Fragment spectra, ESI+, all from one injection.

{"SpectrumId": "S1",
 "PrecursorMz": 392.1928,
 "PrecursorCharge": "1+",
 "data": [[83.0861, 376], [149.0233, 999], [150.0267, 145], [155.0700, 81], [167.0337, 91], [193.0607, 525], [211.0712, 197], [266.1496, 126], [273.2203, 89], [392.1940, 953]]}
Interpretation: Ion formula probably C21H27N3NaO3+. This ion alone may not settle the call. (p = 0.71). Elutes at 321 s.
Fragment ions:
392.1940 = C21H27N3NaO3+ precursor
193.0607 = C9H9N2O3+ (C12H18NNa lost)
149.0233 = C8H5O3+
83.0861 = C6H11+

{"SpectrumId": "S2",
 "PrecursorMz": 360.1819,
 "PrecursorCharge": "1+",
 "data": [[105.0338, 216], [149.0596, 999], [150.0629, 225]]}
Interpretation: Ion formula probably C20H26NO5+. (p = 0.53). Elutes at 336 s.
Fragment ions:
149.0596 = C9H9O2+
105.0338 = C7H5O+

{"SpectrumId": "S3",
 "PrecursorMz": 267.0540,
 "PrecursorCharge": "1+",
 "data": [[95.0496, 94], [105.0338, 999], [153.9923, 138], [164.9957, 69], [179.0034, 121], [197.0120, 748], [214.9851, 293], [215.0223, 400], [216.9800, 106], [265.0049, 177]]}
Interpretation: Tentative formulas, best first: C10H11N4O3S+ (score 0.25, explains 61%). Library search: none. Elutes at 341 s.

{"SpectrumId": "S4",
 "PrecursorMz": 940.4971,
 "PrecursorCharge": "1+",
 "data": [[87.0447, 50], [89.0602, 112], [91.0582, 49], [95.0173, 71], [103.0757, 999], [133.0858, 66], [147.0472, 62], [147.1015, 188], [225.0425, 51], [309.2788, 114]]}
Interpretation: Small ions: 89.0602 C4H9O2+, 87.0447 C4H7O2+. No formula scored well. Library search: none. Elutes at 637 s.

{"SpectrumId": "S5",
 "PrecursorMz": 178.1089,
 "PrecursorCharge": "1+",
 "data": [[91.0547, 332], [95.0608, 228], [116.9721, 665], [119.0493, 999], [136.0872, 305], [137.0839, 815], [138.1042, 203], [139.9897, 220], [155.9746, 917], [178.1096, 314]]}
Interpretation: Ion formula C8H12N5+; adduct and structure open. Elutes at 651 s.

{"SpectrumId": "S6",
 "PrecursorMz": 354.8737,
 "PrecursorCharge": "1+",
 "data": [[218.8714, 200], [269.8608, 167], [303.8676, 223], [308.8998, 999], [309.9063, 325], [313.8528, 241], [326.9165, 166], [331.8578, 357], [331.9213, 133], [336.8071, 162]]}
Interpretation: Reads as inorganic or metal-containing ion. (p = 0.80). Elutes at 674 s.

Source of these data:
Source: Homo sapiens
Mass spectrometer: Q Exactive
Preparation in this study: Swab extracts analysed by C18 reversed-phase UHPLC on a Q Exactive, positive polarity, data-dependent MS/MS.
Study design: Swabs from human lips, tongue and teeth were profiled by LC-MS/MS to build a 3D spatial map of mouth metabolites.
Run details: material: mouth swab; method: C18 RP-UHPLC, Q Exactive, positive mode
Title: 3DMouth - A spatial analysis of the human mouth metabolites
